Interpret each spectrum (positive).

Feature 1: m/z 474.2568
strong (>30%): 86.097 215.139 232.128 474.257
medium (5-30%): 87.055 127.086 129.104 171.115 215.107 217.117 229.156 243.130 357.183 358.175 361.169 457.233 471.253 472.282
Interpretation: Best ion formula, uncertain: C20H36N5O8+. Confidence 0.51. Observed at 149 s.
Assigned peaks: 474.257 C20H36N5O8+ (precursor); 243.130 C6H19N4O6+; 232.128 C9H18N3O4+; 229.156 C11H21N2O3+; 215.139 C10H19N2O3+; 215.107 C14H15O2+; 127.086 C6H11N2O+; 87.055 C3H7N2O+; 86.097 C5H12N+

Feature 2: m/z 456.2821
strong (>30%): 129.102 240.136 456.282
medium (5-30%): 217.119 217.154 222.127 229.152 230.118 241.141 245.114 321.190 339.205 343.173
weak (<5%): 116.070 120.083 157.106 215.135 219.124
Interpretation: Best ion formula, uncertain: C21H38N5O6+. This scan alone may not settle the call. Confidence 0.79. Observed at 149 s.
Assigned peaks: 456.282 C21H38N5O6+ (precursor); 343.173 C15H25N3O6+•; 245.114 C10H17N2O5+; 230.118 C14H16NO2+; 222.127 C16H16N+; 217.154 C10H21N2O3+; 217.119 C9H17N2O4+; 129.102 C6H13N2O+; 116.070 C5H10NO2+

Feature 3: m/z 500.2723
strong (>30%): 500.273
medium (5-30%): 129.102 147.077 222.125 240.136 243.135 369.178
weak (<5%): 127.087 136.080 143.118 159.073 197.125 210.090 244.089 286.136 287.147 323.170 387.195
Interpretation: Small ions: 127.087 C6H11N2O+. Observed at 147 s.

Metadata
Sample origin: Homo sapiens
MS platform: maXis
Preparation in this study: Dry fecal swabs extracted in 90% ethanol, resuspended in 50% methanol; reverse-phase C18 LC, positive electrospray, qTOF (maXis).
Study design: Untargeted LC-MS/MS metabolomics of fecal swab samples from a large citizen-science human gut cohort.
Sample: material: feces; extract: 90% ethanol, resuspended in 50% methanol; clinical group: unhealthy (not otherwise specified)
Dataset: AmericanGut3K dataset
Repository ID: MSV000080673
